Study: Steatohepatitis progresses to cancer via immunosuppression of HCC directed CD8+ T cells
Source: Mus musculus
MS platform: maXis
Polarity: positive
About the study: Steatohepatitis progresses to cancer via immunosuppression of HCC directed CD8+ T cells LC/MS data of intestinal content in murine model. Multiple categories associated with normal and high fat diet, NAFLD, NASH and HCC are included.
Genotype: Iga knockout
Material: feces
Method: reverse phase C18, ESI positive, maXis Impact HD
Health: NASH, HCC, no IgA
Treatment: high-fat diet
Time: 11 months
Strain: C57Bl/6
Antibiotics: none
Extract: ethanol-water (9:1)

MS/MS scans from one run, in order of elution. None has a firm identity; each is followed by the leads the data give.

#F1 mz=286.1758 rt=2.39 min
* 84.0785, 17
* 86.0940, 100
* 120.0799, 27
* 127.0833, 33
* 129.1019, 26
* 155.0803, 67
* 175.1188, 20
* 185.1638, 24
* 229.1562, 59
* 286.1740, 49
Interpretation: Ion formula C13H24N3O4+; adduct and structure open. This scan alone may not settle the call.

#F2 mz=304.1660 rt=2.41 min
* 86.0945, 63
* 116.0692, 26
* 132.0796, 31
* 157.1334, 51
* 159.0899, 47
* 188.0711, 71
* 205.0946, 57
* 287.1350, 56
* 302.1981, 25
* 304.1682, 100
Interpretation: Small ions: 157.1334 C8H17N2O+, 132.0796 C9H10N+.

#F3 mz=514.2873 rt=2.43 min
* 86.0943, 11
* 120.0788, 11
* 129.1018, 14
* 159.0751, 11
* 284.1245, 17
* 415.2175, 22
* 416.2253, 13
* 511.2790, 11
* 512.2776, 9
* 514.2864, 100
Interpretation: Ion C23H40N5O8+, likely [M+H]+ of C23H39N5O8; structure open. This scan alone may not settle the call. Estimated probability 0.87.
Peaks: m/z 514.2864 C23H40N5O8+ (precursor); m/z 416.2253 C20H34NO8+; m/z 415.2175 C18H31N4O7+; m/z 159.0751 C6H11N2O3+; m/z 129.1018 C6H13N2O+

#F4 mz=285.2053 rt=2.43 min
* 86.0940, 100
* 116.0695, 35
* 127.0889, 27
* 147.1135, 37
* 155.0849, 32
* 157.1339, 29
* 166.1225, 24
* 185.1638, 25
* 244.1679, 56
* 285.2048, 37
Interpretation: Unknown.

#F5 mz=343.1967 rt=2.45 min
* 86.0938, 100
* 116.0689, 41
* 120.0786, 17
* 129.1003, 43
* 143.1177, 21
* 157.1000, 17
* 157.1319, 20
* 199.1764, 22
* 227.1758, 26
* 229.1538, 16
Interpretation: Ion formula C15H27N4O5+; adduct and structure open. This scan alone may not settle the call.

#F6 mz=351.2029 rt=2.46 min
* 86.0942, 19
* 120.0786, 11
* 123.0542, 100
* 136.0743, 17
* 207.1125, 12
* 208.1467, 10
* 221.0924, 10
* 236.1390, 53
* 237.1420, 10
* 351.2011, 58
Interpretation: Tentative composition C17H27N4O4+. Estimated probability 0.54.
Peaks: m/z 351.2011 C17H27N4O4+ (precursor); m/z 236.1390 C12H18N3O2+; m/z 221.0924 C11H13N2O3+; m/z 207.1125 C11H15N2O2+; m/z 123.0542 C6H7N2O+

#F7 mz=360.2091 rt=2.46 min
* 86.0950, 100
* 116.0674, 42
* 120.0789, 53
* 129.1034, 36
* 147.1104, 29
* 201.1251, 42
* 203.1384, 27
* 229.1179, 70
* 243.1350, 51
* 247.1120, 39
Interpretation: Unassigned.

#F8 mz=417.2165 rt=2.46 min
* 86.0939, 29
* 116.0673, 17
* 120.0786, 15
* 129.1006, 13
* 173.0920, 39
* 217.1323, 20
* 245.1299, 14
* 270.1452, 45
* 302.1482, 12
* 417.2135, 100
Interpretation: [M+H]+ of C21H28N4O5; a weak lead is NC(Cc1ccccc1)C(=O)N1CCCC1C(=O)NCC(=O)N1CCCC1C(=O)O or something close to it. Estimated probability 0.68.
Ranked candidates for C21H28N4O5 [M+H]+: NC(Cc1ccccc1)C(=O)N1CCCC1C(=O)NCC(=O)N1CCCC1C(=O)O (0.68); none of these (0.32)
Peaks: m/z 417.2135 C21H29N4O5+ (precursor); m/z 302.1482 C16H20N3O3+; m/z 217.1323 C13H17N2O+; m/z 173.0920 C7H13N2O3+

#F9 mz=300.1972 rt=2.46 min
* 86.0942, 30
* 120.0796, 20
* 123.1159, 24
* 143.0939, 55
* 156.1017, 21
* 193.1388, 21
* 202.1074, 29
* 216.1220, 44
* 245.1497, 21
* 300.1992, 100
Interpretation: Small ions: 156.1017 C8H14NO2+, 123.1159 C9H15+.

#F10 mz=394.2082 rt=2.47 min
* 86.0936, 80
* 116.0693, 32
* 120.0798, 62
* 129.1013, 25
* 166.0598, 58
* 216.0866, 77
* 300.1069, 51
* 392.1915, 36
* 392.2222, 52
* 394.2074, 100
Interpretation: Ion C18H28N5O5+, likely [M+H]+ of C18H27N5O5; structure open. This scan alone may not settle the call. Estimated probability 0.70.
Peaks: m/z 394.2074 C18H28N5O5+ (precursor); m/z 166.0598 C7H8N3O2+; m/z 129.1013 C6H13N2O+; m/z 120.0798 C8H10N+; m/z 116.0693 C5H10NO2+

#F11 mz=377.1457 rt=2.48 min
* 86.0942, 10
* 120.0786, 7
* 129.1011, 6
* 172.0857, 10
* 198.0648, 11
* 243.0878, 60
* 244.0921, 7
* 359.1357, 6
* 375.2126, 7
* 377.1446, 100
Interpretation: [M+H]+ of C17H20N4O6; best candidate, uncertain: Riboflavin, Cc1cc2nc3c(=O)[nH]c(=O)nc-3n(CC(O)C(O)C(O)CO)c2cc1C. Class: Pteridines and derivatives. Estimated probability 0.58.
Ranked candidates for C17H20N4O6 [M+H]+: Riboflavin, Cc1cc2nc3c(=O)[nH]c(=O)nc-3n(CC(O)C(O)C(O)CO)c2cc1C (0.58); Cc1ccc2c(nc3c(=O)[nH]c(=O)nc-3n2CC(O)C(O)C(O)CO)c1C (0.08); Cc1cc2nc3[nH]c(=O)n(CC(O)C(O)C(O)CO)c(=O)c3nc2cc1C (0.03); none of these (0.31)
Peaks: m/z 377.1446 C17H21N4O6+ (precursor); m/z 359.1357 C17H19N4O5+; m/z 198.0648 C11H8N3O+; m/z 172.0857 C10H10N3+; m/z 129.1011 C6H13N2O+

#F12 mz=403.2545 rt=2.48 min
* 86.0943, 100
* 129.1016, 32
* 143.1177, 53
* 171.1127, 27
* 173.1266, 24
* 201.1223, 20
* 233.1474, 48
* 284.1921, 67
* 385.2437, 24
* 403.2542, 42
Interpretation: Tentative composition C18H35N4O6+. This ion alone may not settle the call.

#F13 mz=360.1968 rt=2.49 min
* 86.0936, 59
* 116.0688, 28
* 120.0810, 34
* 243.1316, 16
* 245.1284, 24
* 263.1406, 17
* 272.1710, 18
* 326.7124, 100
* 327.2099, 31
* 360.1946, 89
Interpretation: Small ions: 120.0810 C8H10N+. Often a marker: 120.0810 (phenylalanine immonium); isomers are possible.

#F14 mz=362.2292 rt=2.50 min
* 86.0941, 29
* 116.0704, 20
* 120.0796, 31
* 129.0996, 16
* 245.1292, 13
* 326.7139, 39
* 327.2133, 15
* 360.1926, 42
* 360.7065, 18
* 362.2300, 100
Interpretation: Small ions: 120.0796 C8H10N+, 116.0704 C5H10NO2+. Often a marker: 120.0796 (phenylalanine immonium); isomers are possible.

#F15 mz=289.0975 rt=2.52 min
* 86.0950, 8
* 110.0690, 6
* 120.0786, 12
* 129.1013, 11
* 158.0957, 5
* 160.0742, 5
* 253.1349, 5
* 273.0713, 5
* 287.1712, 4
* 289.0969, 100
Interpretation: Unassigned.
